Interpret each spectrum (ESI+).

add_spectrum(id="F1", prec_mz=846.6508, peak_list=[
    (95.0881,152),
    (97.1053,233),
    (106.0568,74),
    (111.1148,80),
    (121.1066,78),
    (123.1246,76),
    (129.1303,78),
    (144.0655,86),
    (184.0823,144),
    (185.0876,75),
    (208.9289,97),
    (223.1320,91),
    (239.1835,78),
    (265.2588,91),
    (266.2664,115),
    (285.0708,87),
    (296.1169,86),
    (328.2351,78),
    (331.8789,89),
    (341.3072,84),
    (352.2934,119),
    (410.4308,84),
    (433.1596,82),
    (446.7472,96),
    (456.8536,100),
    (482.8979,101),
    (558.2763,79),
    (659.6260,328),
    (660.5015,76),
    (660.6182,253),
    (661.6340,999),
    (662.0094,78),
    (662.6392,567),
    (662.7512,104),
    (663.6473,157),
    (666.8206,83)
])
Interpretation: No confident formula. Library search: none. It comes off at 12.0 min.

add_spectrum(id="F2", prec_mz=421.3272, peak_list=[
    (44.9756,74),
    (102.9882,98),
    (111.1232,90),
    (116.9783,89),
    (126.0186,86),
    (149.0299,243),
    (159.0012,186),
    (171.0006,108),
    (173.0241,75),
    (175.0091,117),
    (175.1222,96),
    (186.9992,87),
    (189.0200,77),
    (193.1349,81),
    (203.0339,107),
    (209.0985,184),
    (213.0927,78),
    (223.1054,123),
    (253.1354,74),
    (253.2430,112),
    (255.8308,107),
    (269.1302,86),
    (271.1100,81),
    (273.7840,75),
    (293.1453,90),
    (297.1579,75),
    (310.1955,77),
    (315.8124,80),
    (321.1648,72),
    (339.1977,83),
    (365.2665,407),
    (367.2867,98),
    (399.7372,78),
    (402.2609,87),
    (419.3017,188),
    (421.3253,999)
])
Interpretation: Mass differences fit C4H8 to 365.2665. No confident formula. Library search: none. It comes off at 12.4 min.

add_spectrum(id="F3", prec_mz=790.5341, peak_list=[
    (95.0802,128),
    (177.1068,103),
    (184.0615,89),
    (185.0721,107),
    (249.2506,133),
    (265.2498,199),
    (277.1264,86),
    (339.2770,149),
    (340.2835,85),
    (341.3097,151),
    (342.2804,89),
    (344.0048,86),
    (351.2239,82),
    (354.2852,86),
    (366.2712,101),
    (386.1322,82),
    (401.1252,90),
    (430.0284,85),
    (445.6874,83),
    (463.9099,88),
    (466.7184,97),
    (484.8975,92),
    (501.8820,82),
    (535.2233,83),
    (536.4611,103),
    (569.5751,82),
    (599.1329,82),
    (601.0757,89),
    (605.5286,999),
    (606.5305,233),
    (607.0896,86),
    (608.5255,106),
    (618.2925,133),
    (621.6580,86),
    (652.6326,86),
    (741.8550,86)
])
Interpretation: No confident formula. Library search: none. It comes off at 9.5 min.

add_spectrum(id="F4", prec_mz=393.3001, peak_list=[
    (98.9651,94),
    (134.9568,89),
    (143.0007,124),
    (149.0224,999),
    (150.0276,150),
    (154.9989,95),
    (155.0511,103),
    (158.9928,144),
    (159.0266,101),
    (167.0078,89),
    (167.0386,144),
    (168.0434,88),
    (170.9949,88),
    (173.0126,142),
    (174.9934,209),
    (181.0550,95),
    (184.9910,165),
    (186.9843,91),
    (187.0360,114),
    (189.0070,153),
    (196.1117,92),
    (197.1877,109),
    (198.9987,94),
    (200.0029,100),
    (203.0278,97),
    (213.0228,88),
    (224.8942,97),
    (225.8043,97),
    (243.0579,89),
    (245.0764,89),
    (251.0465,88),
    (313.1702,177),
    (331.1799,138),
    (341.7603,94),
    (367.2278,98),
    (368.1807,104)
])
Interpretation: Ion formula probably C24H41O4+. Some main peaks are unassigned, so the spectrum may be mixed. It comes off at 11.7 min.

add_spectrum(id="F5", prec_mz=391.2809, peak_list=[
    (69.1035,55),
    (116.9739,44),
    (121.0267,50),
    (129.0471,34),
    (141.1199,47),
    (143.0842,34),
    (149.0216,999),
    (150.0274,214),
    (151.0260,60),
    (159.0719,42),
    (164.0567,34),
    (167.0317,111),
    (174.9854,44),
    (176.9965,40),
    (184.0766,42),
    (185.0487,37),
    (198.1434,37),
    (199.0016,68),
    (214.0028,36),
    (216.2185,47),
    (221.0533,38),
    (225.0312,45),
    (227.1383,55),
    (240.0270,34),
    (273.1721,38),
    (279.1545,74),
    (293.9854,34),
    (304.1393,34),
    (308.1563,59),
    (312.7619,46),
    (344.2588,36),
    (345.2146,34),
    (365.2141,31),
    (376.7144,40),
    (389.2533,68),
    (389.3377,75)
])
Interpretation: C24H39O4+; most likely C24H38O4 as [M+H]+. No structure assigned. Class: Benzene and substituted derivatives. It comes off at 11.5 min.
Fragment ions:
- 149.0216 = C8H5O3+
- 121.0267 = C7H5O2+

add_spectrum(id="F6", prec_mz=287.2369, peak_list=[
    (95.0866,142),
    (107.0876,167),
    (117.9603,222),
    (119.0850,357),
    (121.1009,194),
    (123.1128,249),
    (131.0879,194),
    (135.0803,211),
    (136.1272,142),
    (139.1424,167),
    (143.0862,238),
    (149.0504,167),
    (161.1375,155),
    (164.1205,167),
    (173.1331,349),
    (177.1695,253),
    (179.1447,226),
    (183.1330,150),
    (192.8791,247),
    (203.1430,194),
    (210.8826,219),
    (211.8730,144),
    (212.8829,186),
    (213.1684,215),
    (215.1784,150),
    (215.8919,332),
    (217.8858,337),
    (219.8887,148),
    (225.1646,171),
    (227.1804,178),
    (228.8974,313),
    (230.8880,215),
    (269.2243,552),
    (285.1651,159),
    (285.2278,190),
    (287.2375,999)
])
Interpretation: Ion formula C20H31O+; adduct and structure open. Some main peaks are unassigned, so the spectrum may be mixed. It comes off at 9.3 min.

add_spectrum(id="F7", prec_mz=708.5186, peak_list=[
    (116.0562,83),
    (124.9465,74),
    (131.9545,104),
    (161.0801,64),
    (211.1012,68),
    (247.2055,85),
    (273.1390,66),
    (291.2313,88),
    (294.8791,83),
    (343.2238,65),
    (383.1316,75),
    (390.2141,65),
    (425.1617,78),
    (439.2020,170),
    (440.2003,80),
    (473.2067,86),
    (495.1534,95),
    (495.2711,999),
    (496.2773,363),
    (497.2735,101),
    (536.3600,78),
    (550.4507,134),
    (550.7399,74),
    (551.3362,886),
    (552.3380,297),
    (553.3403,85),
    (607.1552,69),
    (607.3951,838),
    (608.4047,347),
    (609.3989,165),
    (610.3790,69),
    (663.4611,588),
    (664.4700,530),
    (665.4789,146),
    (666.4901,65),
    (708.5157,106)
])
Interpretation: Mass differences fit C2H7N to 663.4611. Candidate ion formulas, none certain: C44H70NO6+ 0.20; C37H75NO9P+ 0.15. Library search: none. It comes off at 13.9 min.

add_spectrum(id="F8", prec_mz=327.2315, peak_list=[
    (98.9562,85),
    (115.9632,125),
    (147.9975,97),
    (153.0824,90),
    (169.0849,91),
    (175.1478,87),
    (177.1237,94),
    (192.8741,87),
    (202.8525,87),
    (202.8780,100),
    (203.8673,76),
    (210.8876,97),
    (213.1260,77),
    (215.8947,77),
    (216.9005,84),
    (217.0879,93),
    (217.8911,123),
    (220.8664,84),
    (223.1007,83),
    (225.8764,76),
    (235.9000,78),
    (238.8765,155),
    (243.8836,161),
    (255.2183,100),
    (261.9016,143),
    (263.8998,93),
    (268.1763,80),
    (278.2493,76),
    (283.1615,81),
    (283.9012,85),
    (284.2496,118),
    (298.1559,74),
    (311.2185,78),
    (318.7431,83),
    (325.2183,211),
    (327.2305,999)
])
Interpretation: Ion formula probably C22H31O2+. It comes off at 15.7 min.

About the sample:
Source: Homo sapiens
Acquired on: maXis
Material: internal standard mix
Run type: standard
Method: organic extract, maXis
Study: Human dataset
Accession: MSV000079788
